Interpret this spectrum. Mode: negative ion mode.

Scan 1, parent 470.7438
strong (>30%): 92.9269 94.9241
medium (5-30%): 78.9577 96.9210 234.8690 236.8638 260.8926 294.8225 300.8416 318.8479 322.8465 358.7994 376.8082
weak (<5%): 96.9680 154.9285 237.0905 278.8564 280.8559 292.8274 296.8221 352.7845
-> Likely inorganic or metal-containing ion. Confidence 0.65.

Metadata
Species named by the depositors: Rattus norvegicus
MS platform: Thermo Q Exactive HF-X Orbitrap
Method: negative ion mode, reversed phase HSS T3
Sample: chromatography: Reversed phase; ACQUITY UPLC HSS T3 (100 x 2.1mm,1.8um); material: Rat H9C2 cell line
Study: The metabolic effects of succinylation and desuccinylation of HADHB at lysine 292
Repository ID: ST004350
